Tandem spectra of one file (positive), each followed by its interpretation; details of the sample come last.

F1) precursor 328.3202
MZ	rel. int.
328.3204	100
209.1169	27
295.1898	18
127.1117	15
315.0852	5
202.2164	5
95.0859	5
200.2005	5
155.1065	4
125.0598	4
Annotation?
By mass alone: 95.0859 C7H11+. Retention time: 205 s.

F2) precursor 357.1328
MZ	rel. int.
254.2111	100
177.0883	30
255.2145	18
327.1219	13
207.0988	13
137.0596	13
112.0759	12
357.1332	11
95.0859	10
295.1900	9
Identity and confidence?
Mass differences fit CH2O to 327.1219. By mass alone: 112.0759 C6H10NO+, 95.0859 C7H11+. Retention time: 212 s.

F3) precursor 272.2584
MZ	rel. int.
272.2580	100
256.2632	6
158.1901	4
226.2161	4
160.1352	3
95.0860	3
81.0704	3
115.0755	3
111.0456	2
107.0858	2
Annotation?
The ion is C16H34NO2+. (p = 0.90). Retention time: 214 s.
Peaks: m/z 81.0704 C6H9+; m/z 95.0860 C7H11+; m/z 107.0858 C8H11+; m/z 115.0755 C6H11O2+; m/z 158.1901 C10H24N+; m/z 226.2161 C14H28NO+ (C2H6O lost); m/z 272.2580 C16H34NO2+ precursor

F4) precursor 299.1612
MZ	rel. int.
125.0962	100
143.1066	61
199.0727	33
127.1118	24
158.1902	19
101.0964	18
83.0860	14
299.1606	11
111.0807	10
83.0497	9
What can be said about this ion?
Tentatively Bis(2-butoxyethyl) hydrogen phosphate, CCCCOCCOP(=O)(O)OCCOCCCC (C12H27O6P, [M+H]+). A better scan would help confirm this. (p = 0.51). Retention time: 207 s.
Ranked candidates for C12H27O6P [M+H]+: Bis(2-butoxyethyl) hydrogen phosphate, CCCCOCCOP(=O)(O)OCCOCCCC, p=51%; none of these, p=49%
Peaks: m/z 83.0497 C5H7O+; m/z 83.0860 C6H11+; m/z 101.0964 C6H13O+; m/z 111.0807 C7H11O+; m/z 125.0962 C8H13O+; m/z 127.1118 C8H15O+; m/z 143.1066 C8H15O2+; m/z 199.0727 C6H16O5P+; m/z 299.1606 C12H28O6P+ precursor

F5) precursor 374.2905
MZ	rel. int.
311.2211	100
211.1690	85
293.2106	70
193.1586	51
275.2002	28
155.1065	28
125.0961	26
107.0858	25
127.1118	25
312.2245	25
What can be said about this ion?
Ion formula probably C20H40NO5+. A better scan would help confirm this. (p = 0.83). Retention time: 206 s.
Peaks: m/z 107.0858 C8H11+; m/z 125.0961 C8H13O+; m/z 127.1118 C8H15O+; m/z 155.1065 C9H15O2+; m/z 193.1586 C13H21O+; m/z 211.1690 C13H23O2+; m/z 275.2002 C18H27O2+ (C2H13NO3 lost); m/z 293.2106 C18H29O3+ (C2H11NO2 lost); m/z 311.2211 C18H31O4+ (C2H9NO lost)

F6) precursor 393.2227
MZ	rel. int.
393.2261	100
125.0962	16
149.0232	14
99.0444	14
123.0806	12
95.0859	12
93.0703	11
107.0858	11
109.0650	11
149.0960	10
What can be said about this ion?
Ion formula probably C20H34NaO6+. A better scan would help confirm this. (p = 0.73). Retention time: 208 s.
Peaks: m/z 93.0703 C7H9+; m/z 95.0859 C7H11+; m/z 99.0444 C5H7O2+; m/z 107.0858 C8H11+; m/z 109.0650 C7H9O+; m/z 123.0806 C8H11O+; m/z 125.0962 C8H13O+; m/z 149.0232 C8H5O3+; m/z 149.0960 C10H13O+; m/z 393.2261 C20H34NaO6+ precursor

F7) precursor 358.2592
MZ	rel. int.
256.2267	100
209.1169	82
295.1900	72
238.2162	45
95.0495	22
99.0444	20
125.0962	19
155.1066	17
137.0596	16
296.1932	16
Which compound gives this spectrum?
Ion formula probably C19H36NO5+. A better scan would help confirm this. (p = 0.74). Retention time: 206 s.
Peaks: m/z 95.0495 C6H7O+; m/z 99.0444 C5H7O2+; m/z 125.0962 C8H13O+; m/z 137.0596 C8H9O2+; m/z 155.1066 C9H15O2+; m/z 238.2162 C15H28NO+; m/z 256.2267 C15H30NO2+; m/z 295.1900 C17H27O4+ (C2H9NO lost)

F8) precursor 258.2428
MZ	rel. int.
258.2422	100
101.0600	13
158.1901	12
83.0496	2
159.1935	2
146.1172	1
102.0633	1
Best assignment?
Likely formula C15H32NO2 ([M]+, ion C15H32NO2+). (p = 0.81). Retention time: 202 s.
Ranked candidates for C15H32NO2 [M]+: CCCCCCCC[N+](C)(C)CCCCC(=O)O (in silico), p=20%; none of these, p=80%
Peaks: m/z 83.0496 C5H7O+; m/z 101.0600 C5H9O2+; m/z 146.1172 C7H16NO2+; m/z 158.1901 C10H24N+; m/z 258.2422 C15H32NO2+ precursor

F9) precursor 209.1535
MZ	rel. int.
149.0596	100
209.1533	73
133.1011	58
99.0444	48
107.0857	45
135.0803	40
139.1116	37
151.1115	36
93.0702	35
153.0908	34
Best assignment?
Likely formula C13H20O2 ([M+H]+, ion C13H21O2+). (p = 0.84). Retention time: 199 s.
Ranked candidates for C13H20O2 [M+H]+: CC(=O)C=CC12OC1(C)CCCC2(C)C, p=8%; hydroxy-beta-ionone, CC(=O)C=CC1=C(C)CC(O)CC1(C)C, p=6%; none of these, p=86%
Peaks: m/z 93.0702 C7H9+; m/z 99.0444 C5H7O2+; m/z 107.0857 C8H11+; m/z 135.0803 C9H11O+ (C4H10O lost); m/z 139.1116 C9H15O+ (C4H6O lost); m/z 151.1115 C10H15O+ (C3H6O lost); m/z 153.0908 C9H13O2+ (C4H8 lost); m/z 209.1533 C13H21O2+ precursor

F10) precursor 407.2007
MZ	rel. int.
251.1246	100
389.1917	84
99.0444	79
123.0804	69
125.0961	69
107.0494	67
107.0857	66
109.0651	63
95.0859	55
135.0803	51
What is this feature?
Mass differences fit H2O to 389.1917. By mass alone: 109.0651 C7H9O+, 107.0857 C8H11+, 107.0494 C7H7O+, 99.0444 C5H7O2+, 95.0859 C7H11+. Tentative formulas, best first: C17H31N2O9+ (score 0.38, explains 95%). Retention time: 195 s.

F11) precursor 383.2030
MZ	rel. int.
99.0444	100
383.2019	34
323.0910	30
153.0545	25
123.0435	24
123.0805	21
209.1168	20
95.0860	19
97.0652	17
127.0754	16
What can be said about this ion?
Tentatively Tributyl citrate, CCCCOC(=O)CC(O)(CC(=O)OCCCC)C(=O)OCCCC (C18H32O7, [M+Na]+). This spectrum alone may not be enough to confirm it. (p = 0.54). Retention time: 211 s.
Ranked candidates for C18H32O7 [M+Na]+: Tributyl citrate, CCCCOC(=O)CC(O)(CC(=O)OCCCC)C(=O)OCCCC, p=54%; none of these, p=46%
Peaks: m/z 95.0860 C7H11+; m/z 97.0652 C6H9O+; m/z 99.0444 C5H7O2+; m/z 123.0435 C7H7O2+; m/z 123.0805 C8H11O+; m/z 127.0754 C7H11O2+; m/z 153.0545 C8H9O3+; m/z 209.1168 C12H17O3+; m/z 383.2019 C18H32NaO7+ precursor

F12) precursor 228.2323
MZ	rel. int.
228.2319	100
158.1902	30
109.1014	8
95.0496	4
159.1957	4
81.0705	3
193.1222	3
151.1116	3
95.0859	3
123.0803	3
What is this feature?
Ion formula probably C14H30NO+. (p = 0.83). Retention time: 195 s.
Peaks: m/z 81.0705 C6H9+; m/z 95.0859 C7H11+; m/z 109.1014 C8H13+; m/z 158.1902 C10H24N+ (C4H6O lost); m/z 228.2319 C14H30NO+ precursor

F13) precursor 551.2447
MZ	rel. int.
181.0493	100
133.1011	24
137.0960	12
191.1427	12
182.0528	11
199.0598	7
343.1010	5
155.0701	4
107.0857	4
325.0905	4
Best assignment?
Ion formula probably C28H39O11+. A better scan would help confirm this. (p = 0.67). Retention time: 195 s.
Ranked candidates for C28H38O11 [M+H]+: COc1cc(C(=O)OCC2OC(OC(C)C=CC3C(C)=CC(=O)CC3(C)C)C(O)C(O)C2O)cc(OC)c1O (in silico), p=14%; none of these, p=86%
Peaks: m/z 107.0857 C8H11+; m/z 137.0960 C9H13O+; m/z 155.0701 C8H11O3+; m/z 181.0493 C9H9O4+; m/z 191.1427 C13H19O+; m/z 199.0598 C9H11O5+; m/z 325.0905 C15H17O8+; m/z 343.1010 C15H19O9+

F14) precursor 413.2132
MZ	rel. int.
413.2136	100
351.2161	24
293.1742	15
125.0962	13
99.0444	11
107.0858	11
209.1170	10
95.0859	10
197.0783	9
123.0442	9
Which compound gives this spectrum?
By mass alone: 107.0858 C8H11+, 99.0444 C5H7O2+, 95.0859 C7H11+. Retention time: 214 s.

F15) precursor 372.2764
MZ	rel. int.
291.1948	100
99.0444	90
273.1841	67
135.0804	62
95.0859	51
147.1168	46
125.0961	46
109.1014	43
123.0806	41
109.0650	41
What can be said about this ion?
Ion formula probably C20H38NO5+. A better scan would help confirm this. (p = 0.70). Retention time: 194 s.
Peaks: m/z 95.0859 C7H11+; m/z 99.0444 C5H7O2+; m/z 109.0650 C7H9O+; m/z 109.1014 C8H13+; m/z 123.0806 C8H11O+; m/z 125.0961 C8H13O+; m/z 135.0804 C9H11O+; m/z 147.1168 C11H15+; m/z 273.1841 C18H25O2+ (C2H13NO3 lost); m/z 291.1948 C18H27O3+ (C2H11NO2 lost)

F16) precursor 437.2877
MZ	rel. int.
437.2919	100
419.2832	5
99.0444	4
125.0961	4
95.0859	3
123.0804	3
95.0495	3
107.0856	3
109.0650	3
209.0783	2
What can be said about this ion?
By mass alone: 109.0650 C7H9O+, 107.0856 C8H11+, 99.0444 C5H7O2+, 95.0859 C7H11+, 95.0495 C6H7O+. Retention time: 212 s.

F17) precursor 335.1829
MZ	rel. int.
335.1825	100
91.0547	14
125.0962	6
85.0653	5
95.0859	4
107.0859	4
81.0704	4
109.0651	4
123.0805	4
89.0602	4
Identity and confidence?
Likely formula C17H28O5 ([M+Na]+, ion C17H28NaO5+). A better scan would help confirm this. (p = 0.74). Retention time: 207 s.
Peaks: m/z 81.0704 C6H9+; m/z 85.0653 C5H9O+; m/z 91.0547 C7H7+; m/z 95.0859 C7H11+; m/z 107.0859 C8H11+; m/z 109.0651 C7H9O+; m/z 123.0805 C8H11O+; m/z 125.0962 C8H13O+; m/z 335.1825 C17H28NaO5+ precursor

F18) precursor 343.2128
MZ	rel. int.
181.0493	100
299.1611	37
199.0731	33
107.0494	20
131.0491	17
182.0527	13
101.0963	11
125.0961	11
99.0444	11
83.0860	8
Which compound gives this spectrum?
Ion formula probably C18H31O6+. A better scan would help confirm this. (p = 0.75). Retention time: 196 s.
Peaks: m/z 83.0860 C6H11+; m/z 99.0444 C5H7O2+; m/z 101.0963 C6H13O+; m/z 107.0494 C7H7O+; m/z 125.0961 C8H13O+; m/z 131.0491 C9H7O+; m/z 181.0493 C9H9O4+

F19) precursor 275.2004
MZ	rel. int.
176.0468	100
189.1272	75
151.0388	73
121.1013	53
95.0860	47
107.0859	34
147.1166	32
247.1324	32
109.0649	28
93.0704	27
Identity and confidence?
The ion is C18H27O2+. (p = 1.00). Retention time: 202 s.
Peaks: m/z 93.0704 C7H9+; m/z 95.0860 C7H11+; m/z 107.0859 C8H11+; m/z 109.0649 C7H9O+; m/z 121.1013 C9H13+; m/z 147.1166 C11H15+; m/z 189.1272 C13H17O+ (C5H10O lost)

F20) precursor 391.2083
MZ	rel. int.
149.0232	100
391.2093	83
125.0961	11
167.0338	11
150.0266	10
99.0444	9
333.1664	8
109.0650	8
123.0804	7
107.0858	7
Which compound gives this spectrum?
Ion formula probably C22H31O6+. A better scan would help confirm this. (p = 0.83). Retention time: 199 s.
Peaks: m/z 99.0444 C5H7O2+; m/z 107.0858 C8H11+; m/z 109.0650 C7H9O+; m/z 123.0804 C8H11O+; m/z 125.0961 C8H13O+; m/z 149.0232 C8H5O3+; m/z 167.0338 C8H7O4+; m/z 391.2093 C22H31O6+ precursor

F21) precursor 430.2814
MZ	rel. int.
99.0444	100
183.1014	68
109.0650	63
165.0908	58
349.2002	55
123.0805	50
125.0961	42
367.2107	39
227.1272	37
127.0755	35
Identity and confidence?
Ion formula probably C22H40NO7+. A better scan would help confirm this. (p = 0.68). Retention time: 200 s.
Peaks: m/z 99.0444 C5H7O2+; m/z 109.0650 C7H9O+; m/z 123.0805 C8H11O+; m/z 125.0961 C8H13O+; m/z 127.0755 C7H11O2+; m/z 165.0908 C10H13O2+; m/z 183.1014 C10H15O3+; m/z 227.1272 C12H19O4+; m/z 349.2002 C20H29O5+ (C2H11NO2 lost); m/z 367.2107 C20H31O6+ (C2H9NO lost)

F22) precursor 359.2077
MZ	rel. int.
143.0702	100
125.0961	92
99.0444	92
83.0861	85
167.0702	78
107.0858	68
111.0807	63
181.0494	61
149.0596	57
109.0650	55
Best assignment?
Ion formula probably C18H31O7+. This ion alone may not settle the call. (p = 0.58). Retention time: 202 s.
Peaks: m/z 83.0861 C6H11+; m/z 99.0444 C5H7O2+; m/z 107.0858 C8H11+; m/z 109.0650 C7H9O+; m/z 111.0807 C7H11O+; m/z 125.0961 C8H13O+; m/z 143.0702 C7H11O3+; m/z 149.0596 C9H9O2+; m/z 167.0702 C9H11O3+; m/z 181.0494 C9H9O4+

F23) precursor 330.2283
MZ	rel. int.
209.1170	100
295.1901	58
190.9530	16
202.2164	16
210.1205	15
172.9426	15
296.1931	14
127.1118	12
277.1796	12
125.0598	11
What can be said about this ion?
Likely formula C17H28O5 ([M+NH4]+, ion C17H32NO5+). Retention time: 208 s.

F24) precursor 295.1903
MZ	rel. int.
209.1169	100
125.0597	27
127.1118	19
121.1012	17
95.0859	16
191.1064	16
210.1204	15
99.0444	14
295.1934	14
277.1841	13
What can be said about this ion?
Likely formula C17H26O4 ([M+H]+, ion C17H27O4+). (p = 0.89). Retention time: 210 s.
Peaks: m/z 95.0859 C7H11+; m/z 99.0444 C5H7O2+; m/z 121.1012 C9H13+; m/z 125.0597 C7H9O2+; m/z 127.1118 C8H15O+; m/z 191.1064 C12H15O2+; m/z 209.1169 C12H17O3+ (C5H10O lost); m/z 295.1934 C17H27O4+ precursor

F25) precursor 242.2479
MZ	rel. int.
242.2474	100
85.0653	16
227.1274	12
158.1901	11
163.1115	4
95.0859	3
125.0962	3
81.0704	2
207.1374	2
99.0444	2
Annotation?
Likely formula C15H31NO ([M+H]+, ion C15H32NO+). (p = 0.78). Retention time: 205 s.
Peaks: m/z 81.0704 C6H9+; m/z 85.0653 C5H9O+; m/z 95.0859 C7H11+; m/z 125.0962 C8H13O+; m/z 158.1901 C10H24N+ (C5H8O lost); m/z 242.2474 C15H32NO+ precursor

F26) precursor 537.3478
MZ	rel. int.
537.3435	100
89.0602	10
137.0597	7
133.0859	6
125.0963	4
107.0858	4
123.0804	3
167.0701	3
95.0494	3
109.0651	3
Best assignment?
By mass alone: 109.0651 C7H9O+, 107.0858 C8H11+, 95.0494 C6H7O+, 89.0602 C4H9O2+. Retention time: 211 s.

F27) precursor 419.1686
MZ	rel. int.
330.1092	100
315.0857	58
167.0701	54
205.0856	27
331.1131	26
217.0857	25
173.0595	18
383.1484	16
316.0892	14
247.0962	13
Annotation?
Likely syringaresinol, COc1cc(C2OCC3C(c4cc(OC)c(O)c(OC)c4)OCC23)cc(OC)c1O or a close isomer (C22H26O8, [M+H]+). (p = 0.79). Retention time: 197 s.
Ranked candidates for C22H26O8 [M+H]+: syringaresinol, COc1cc(C2OCC3C(c4cc(OC)c(O)c(OC)c4)OCC23)cc(OC)c1O, p=33%; none of these, p=67%
Peaks: m/z 167.0701 C9H11O3+; m/z 173.0595 C11H9O2+; m/z 205.0856 C12H13O3+; m/z 217.0857 C13H13O3+; m/z 247.0962 C14H15O4+; m/z 315.0857 C17H15O6+; m/z 330.1092 C18H18O6+•; m/z 383.1484 C22H23O6+ (2 H2O lost)

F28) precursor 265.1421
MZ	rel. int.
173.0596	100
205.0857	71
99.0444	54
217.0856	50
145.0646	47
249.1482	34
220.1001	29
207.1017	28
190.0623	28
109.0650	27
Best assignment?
Tentative formulas, best first: C15H21O4+ (score 0.65, explains 82%). Assuming C15H21O4+: assigned ions: 217.0856 C13H13O3+, 207.1017 C12H15O3+, 205.0857 C12H13O3+, 145.0646 C10H9O+, 109.0650 C7H9O+, 99.0444 C5H7O2+. Retention time: 207 s.

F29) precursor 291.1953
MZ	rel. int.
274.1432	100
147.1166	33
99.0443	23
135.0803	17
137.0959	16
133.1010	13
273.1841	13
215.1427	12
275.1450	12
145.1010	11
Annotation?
Likely formula C18H26O3 ([M+H]+, ion C18H27O3+). (p = 0.77). Retention time: 193 s.
Peaks: m/z 99.0443 C5H7O2+; m/z 135.0803 C9H11O+; m/z 137.0959 C9H13O+; m/z 145.1010 C11H13+; m/z 147.1166 C11H15+; m/z 215.1427 C15H19O+ (C3H8O2 lost); m/z 273.1841 C18H25O2+ (H2O lost)

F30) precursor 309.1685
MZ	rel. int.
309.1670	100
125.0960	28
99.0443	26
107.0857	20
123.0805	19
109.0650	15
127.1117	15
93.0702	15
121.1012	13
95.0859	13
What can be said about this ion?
Tentative formulas, best first: C17H25O5+ (score 0.61, explains 91%). Assuming C17H25O5+: main product ions: 127.1117 C8H15O+, 125.0960 C8H13O+, 123.0805 C8H11O+, 121.1012 C9H13+, 109.0650 C7H9O+, 107.0857 C8H11+, 99.0443 C5H7O2+, 95.0859 C7H11+, 93.0702 C7H9+. Retention time: 191 s.

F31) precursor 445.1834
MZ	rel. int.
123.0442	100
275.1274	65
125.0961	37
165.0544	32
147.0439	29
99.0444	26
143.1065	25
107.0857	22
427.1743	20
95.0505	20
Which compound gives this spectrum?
Mass differences fit H2O to 427.1743. Tentative formulas, best first: C24H29O8+ (score 0.69, explains 92%). Assuming C24H29O8+: peaks explained: 427.1743 C24H27O7+, 275.1274 C16H19O4+, 165.0544 C9H9O3+, 147.0439 C9H7O2+, 143.1065 C8H15O2+, 125.0961 C8H13O+, 123.0442 C7H7O2+, 107.0857 C8H11+, 99.0444 C5H7O2+. Retention time: 205 s.

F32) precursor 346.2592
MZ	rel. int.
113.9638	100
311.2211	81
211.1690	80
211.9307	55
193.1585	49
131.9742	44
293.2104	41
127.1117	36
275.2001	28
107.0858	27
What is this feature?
Ion formula probably C18H36NO5+. (p = 0.59). Retention time: 203 s.
Peaks: m/z 107.0858 C8H11+; m/z 127.1117 C8H15O+; m/z 211.1690 C13H23O2+; m/z 275.2001 C18H27O2+ (H9NO3 lost); m/z 293.2104 C18H29O3+ (2 H2O + NH3 lost); m/z 311.2211 C18H31O4+ (H2O + NH3 lost)

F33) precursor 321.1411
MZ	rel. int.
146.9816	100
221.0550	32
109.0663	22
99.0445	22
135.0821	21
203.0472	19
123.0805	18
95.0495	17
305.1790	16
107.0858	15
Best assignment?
By mass alone: 107.0858 C8H11+, 99.0445 C5H7O2+, 95.0495 C6H7O+. Retention time: 201 s.

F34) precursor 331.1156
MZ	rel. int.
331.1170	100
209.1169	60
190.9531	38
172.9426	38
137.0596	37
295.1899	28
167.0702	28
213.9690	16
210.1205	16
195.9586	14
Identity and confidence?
Ion formula probably C18H19O6+. A better scan would help confirm this. Retention time: 207 s.

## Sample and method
Listed for the study as a whole: Homo sapiens, environmental samples
Mass spectrometer: Orbitrap (Q-Exactive)
Preparation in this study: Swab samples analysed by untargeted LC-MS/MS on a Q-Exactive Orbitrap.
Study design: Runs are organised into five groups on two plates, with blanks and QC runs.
Material: swab
MassIVE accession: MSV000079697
